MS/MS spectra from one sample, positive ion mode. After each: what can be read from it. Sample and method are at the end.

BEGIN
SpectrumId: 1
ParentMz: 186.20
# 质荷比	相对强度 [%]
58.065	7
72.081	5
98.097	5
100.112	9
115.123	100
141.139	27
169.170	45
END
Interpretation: No confident match or formula. RT 26.4 min.

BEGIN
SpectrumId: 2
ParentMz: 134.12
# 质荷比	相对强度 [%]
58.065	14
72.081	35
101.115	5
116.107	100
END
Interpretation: Not annotated. RT 27.3 min.

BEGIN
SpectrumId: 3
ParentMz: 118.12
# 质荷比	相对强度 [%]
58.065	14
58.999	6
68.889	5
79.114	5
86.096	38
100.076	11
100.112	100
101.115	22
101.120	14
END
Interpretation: By mass alone: 58.065 C3H8N+. RT 27.4 min.

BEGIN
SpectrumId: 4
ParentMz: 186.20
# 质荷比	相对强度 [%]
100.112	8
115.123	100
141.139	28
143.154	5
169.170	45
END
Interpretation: Unassigned. RT 27.5 min.

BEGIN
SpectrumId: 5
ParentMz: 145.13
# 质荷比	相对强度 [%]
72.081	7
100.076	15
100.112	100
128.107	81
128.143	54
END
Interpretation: No confident match or formula. RT 27.7 min.

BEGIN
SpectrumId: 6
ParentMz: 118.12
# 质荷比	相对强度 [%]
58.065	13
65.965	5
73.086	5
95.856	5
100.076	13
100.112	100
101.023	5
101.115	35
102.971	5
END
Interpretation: By mass alone: 58.065 C3H8N+. RT 28.7 min.

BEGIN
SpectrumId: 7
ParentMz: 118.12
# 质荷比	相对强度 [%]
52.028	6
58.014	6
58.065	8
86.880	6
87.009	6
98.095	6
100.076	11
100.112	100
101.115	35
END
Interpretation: By mass alone: 58.065 C3H8N+. RT 29.3 min.

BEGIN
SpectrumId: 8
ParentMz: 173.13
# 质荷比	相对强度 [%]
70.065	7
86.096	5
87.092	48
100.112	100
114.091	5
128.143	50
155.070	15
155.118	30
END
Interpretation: By mass alone: 100.112 C6H14N+, 87.092 C4H11N2+, 86.096 C5H12N+, 70.065 C4H8N+. RT 30.2 min.

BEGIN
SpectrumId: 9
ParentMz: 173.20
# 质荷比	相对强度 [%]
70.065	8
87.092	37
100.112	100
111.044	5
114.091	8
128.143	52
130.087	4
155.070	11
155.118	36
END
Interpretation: By mass alone: 128.143 C8H18N+, 100.112 C6H14N+, 87.092 C4H11N2+. RT 30.6 min.

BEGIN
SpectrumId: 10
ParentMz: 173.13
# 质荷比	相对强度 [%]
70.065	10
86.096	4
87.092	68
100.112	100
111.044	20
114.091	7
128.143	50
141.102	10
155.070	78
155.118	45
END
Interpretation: By mass alone: 100.112 C6H14N+, 87.092 C4H11N2+, 70.065 C4H8N+. RT 32.4 min.

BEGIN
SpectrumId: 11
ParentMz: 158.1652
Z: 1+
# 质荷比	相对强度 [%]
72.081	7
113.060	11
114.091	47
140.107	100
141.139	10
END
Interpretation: By mass alone: 141.139 C8H17N2+, 72.081 C4H10N+. RT 32.5 min.

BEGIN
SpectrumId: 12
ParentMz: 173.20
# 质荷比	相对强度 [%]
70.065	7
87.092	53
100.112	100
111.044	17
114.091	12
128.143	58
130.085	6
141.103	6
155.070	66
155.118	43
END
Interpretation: By mass alone: 128.143 C8H18N+, 100.112 C6H14N+, 87.092 C4H11N2+. RT 32.5 min.

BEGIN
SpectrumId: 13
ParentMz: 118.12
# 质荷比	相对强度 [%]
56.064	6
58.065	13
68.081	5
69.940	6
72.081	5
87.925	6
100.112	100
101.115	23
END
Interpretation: By mass alone: 72.081 C4H10N+, 58.065 C3H8N+. RT 32.6 min.

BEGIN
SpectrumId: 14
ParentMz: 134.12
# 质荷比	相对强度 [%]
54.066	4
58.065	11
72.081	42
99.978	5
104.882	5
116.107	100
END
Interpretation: Not annotated. RT 32.9 min.

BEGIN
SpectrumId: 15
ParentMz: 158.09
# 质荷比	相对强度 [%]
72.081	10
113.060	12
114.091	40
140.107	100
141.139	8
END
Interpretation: No annotation. RT 33.3 min.

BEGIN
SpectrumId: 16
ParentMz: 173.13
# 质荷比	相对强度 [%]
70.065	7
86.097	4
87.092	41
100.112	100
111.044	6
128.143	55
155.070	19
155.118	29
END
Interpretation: By mass alone: 100.112 C6H14N+, 87.092 C4H11N2+, 70.065 C4H8N+. RT 33.6 min.

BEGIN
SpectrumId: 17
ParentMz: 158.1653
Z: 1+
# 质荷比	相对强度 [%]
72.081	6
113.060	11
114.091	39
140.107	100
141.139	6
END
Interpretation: By mass alone: 141.139 C8H17N2+, 72.081 C4H10N+. RT 33.6 min.

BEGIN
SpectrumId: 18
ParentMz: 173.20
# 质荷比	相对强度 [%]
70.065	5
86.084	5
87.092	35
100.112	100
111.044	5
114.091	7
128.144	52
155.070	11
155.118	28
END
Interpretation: By mass alone: 128.144 C8H18N+, 100.112 C6H14N+, 87.092 C4H11N2+. RT 34.0 min.

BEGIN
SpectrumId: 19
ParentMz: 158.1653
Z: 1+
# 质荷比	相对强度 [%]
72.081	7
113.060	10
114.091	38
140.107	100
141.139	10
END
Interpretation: By mass alone: 141.139 C8H17N2+, 72.081 C4H10N+. RT 34.2 min.

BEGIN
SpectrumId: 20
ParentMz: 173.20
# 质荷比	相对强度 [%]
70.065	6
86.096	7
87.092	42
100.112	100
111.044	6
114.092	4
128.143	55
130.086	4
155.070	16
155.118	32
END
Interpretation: By mass alone: 128.143 C8H18N+, 100.112 C6H14N+, 87.092 C4H11N2+, 86.096 C5H12N+. RT 35.1 min.

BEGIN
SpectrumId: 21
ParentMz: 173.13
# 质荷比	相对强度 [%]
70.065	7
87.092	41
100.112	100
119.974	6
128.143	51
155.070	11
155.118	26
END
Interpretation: By mass alone: 100.112 C6H14N+, 87.092 C4H11N2+, 70.065 C4H8N+. RT 35.4 min.

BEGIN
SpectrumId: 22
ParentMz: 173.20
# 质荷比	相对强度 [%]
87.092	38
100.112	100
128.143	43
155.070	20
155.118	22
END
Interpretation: By mass alone: 128.143 C8H18N+, 100.112 C6H14N+, 87.092 C4H11N2+. RT 35.7 min.

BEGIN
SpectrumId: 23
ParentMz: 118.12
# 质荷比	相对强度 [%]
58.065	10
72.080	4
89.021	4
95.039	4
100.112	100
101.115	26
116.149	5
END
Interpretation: By mass alone: 58.065 C3H8N+. RT 36.1 min.

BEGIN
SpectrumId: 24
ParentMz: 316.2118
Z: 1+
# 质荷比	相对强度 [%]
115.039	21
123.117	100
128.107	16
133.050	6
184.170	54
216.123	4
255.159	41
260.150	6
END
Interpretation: By mass alone: 123.117 C9H15+, 115.039 C5H7O3+. RT 36.3 min.

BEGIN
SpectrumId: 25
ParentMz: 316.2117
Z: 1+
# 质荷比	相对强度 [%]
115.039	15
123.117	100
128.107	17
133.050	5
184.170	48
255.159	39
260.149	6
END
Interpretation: By mass alone: 123.117 C9H15+, 115.039 C5H7O3+. RT 36.9 min.

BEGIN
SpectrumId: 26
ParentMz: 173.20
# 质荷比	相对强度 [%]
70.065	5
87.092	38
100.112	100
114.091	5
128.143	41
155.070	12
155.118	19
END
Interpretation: By mass alone: 128.143 C8H18N+, 100.112 C6H14N+, 87.092 C4H11N2+. RT 37.2 min.

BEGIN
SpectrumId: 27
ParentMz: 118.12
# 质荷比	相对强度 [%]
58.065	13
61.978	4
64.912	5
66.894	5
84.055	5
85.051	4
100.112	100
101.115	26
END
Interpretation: By mass alone: 58.065 C3H8N+. RT 37.4 min.

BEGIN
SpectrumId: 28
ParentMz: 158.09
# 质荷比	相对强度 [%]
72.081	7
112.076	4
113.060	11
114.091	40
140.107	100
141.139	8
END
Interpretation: Unassigned. RT 37.7 min.

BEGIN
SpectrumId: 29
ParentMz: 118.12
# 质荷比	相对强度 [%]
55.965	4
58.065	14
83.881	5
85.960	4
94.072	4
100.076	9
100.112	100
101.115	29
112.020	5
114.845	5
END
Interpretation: By mass alone: 58.065 C3H8N+. RT 38.1 min.

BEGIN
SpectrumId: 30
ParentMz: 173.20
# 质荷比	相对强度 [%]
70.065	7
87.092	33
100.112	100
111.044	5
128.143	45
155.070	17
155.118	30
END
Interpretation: By mass alone: 128.143 C8H18N+, 100.112 C6H14N+, 87.092 C4H11N2+. RT 38.5 min.

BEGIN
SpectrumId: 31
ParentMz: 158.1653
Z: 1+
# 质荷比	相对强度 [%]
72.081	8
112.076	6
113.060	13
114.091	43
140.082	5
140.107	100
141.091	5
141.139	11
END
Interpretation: By mass alone: 141.139 C8H17N2+, 72.081 C4H10N+. RT 38.6 min.

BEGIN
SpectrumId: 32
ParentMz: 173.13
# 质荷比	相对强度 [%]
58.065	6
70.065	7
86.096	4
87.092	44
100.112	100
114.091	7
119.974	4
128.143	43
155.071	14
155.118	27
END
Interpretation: By mass alone: 100.112 C6H14N+, 87.092 C4H11N2+, 70.065 C4H8N+, 58.065 C3H8N+. RT 38.7 min.

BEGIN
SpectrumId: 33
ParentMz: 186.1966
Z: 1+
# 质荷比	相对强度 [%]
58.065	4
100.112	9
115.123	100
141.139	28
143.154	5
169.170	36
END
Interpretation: By mass alone: 169.170 C10H21N2+, 141.139 C8H17N2+, 115.123 C6H15N2+, 100.112 C6H14N+. RT 38.8 min.

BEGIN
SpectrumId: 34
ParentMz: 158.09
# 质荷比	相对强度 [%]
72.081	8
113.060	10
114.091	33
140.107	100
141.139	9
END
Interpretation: Unassigned. RT 39.0 min.

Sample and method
Source given for the study: environmental samples
Acquired on: LTQ Orbitrap Velos Pro
Study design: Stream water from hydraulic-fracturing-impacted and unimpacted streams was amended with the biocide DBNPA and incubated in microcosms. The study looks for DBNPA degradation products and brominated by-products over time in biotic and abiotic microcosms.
Health: hydraulic fracturing unimpacted
Setting: West Elk stream
Material: stream water
Treatment: DBNPA biocide
Microcosm type: biotic
Time: day 28
Project: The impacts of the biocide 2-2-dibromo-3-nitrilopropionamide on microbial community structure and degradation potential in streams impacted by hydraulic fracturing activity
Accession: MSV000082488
